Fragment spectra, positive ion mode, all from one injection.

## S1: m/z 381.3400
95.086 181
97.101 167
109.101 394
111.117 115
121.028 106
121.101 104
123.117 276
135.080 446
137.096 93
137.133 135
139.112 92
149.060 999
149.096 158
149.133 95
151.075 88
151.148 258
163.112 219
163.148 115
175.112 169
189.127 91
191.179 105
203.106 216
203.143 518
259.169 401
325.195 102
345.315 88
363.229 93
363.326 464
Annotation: Low-mass fragments fit 163.148 C12H19+, 151.148 C11H19+, 149.133 C11H17+, 137.133 C10H17+, 123.117 C9H15+, 121.101 C9H13+, 111.117 C8H15+, 109.101 C8H13+, 97.101 C7H13+, 95.086 C7H11+. Retention 1333 s.

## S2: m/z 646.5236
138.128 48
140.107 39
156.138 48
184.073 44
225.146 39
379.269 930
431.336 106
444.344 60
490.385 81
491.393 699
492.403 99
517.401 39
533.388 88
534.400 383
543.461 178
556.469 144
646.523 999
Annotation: Low-mass fragments fit 138.128 C9H16N+. Tentative formulas, best first: C36H72NO8+, score 0.33. Retention 1338 s.

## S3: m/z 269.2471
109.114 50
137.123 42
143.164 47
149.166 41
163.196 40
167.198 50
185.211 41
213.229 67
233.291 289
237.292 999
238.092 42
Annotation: Composition C17H33O2+; not identified further. This scan alone may not settle the call. Much of the strong signal is not assigned to this ion. Retention 1345 s.

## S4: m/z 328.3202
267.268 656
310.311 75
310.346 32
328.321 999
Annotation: A weak lead: NAE 18:0, C20H41NO2, [M+H]+. Confidence 0.54. Retention 1351 s.
Peak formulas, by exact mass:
267.268 = C18H35O+ loss of C2H7NO
310.311 = C20H40NO+ loss of H2O
328.321 = C20H42NO2+ (precursor)

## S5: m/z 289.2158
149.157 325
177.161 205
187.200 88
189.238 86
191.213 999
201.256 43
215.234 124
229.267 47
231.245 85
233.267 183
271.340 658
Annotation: Composition C19H29O2+; not identified further. This scan alone may not settle the call. Much of the strong signal is not assigned to this ion. Retention 1355 s.

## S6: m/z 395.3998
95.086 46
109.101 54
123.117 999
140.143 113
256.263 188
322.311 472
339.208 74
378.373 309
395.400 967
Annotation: [M+H]+ of C25H50N2O; a weak lead is N-(2,2,6,6-tetramethylpiperidin-4-yl)hexadecanamide, CCCCCCCCCCCCCCCC(=O)NC1CC(C)(C)NC(C)(C)C1 or something close to it. Likely class: Fatty Acyls. Confidence 0.65. Retention 1355 s.
Peak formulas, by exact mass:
95.086 = C7H11+
109.101 = C8H13+
123.117 = C9H15+
140.143 = C9H18N+
256.263 = C16H34NO+ loss of C9H17N
322.311 = C21H40NO+ loss of C4H11N
378.373 = C25H48NO+ loss of NH3
395.400 = C25H51N2O+ (precursor)
Chance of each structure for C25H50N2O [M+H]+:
N-(2,2,6,6-tetramethylpiperidin-4-yl)hexadecanamide, CCCCCCCCCCCCCCCC(=O)NC1CC(C)(C)NC(C)(C)C1 (65%)
none of these (35%)

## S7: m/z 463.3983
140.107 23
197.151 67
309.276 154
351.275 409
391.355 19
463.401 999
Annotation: Tentative formulas, best first: C27H51N4O2+, score 0.26. Retention 1357 s.

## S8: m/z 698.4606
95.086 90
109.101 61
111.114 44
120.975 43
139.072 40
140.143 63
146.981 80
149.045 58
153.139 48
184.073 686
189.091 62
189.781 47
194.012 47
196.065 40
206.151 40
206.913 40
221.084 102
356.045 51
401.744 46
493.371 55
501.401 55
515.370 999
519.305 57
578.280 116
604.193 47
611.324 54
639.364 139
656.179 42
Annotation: Low-mass fragments fit 140.143 C9H18N+, 109.101 C8H13+, 95.086 C7H11+. Retention 1359 s.

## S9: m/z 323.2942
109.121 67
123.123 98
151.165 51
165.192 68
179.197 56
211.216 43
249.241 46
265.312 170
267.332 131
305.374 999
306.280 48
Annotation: Tentative composition C21H39O2+. This scan alone may not settle the call. Much of the strong signal is not assigned to this ion. Retention 1362 s.

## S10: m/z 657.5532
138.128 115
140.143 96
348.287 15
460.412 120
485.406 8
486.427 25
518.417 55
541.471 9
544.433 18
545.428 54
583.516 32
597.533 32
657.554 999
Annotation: Likely inorganic or metal-containing ion. This scan alone may not settle the call. Confidence 0.78. Retention 1369 s.

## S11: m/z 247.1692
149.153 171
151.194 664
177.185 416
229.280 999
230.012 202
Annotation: Composition C16H23O2+; not identified further. This scan alone may not settle the call. Much of the strong signal is not assigned to this ion. Retention 1371 s.

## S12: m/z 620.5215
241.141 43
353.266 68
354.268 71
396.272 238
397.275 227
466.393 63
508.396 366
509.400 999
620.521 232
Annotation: Likely inorganic or metal-containing ion. This scan alone may not settle the call. Confidence 0.67. Retention 1371 s.

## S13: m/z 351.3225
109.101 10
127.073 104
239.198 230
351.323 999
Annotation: Ion C19H39N6+, likely [M+H]+ of C19H38N6; structure open. Confidence 0.80. Retention 1378 s.
Peak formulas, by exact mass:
109.101 = C8H13+
239.198 = C11H23N6+ loss of C8H16
351.323 = C19H39N6+ (precursor)
Chance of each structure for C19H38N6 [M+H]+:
CC(C)(C)CC(C)(C)Nc1nc(N)nc(NC(C)(C)CC(C)(C)C)n1 (in silico) (18%)
none of these (82%)

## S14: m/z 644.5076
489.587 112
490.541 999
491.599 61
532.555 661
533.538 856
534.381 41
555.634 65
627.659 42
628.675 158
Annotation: Likely inorganic or metal-containing ion. This scan alone may not settle the call. Confidence 0.72. Retention 1380 s.

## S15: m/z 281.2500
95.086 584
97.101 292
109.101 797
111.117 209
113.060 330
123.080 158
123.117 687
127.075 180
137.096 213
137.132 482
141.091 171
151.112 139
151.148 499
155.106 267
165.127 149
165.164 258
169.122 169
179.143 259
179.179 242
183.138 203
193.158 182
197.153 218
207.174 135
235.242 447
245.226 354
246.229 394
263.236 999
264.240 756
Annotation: Unknown. Retention 1388 s.

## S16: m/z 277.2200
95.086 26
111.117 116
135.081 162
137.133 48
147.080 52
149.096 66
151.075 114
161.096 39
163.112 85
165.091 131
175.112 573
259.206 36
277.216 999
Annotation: No annotation. Retention 1392 s.

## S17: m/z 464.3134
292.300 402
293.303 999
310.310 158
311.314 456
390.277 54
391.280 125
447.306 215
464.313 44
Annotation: Composition C23H47NO6P+; not identified further. Retention 1393 s.

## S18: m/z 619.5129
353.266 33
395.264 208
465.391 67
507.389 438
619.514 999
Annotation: Likely inorganic or metal-containing ion. This scan alone may not settle the call. Confidence 0.78. Retention 1402 s.

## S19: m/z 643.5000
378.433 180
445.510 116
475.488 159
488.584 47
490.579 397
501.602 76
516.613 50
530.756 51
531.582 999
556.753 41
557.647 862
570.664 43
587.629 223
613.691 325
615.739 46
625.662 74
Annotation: Likely inorganic or metal-containing ion. Confidence 0.80. Retention 1404 s.

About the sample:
Species: Homo sapiens
Mass spectrometer: LTQ Orbitrap Velos
This injection: time: 12 h; material: primary human airway epithelial cells; method: lipidomics LC-MS/MS positive mode, HSS T3 column, LTQ Orbitrap Velos; treatment: mock infection
Dataset: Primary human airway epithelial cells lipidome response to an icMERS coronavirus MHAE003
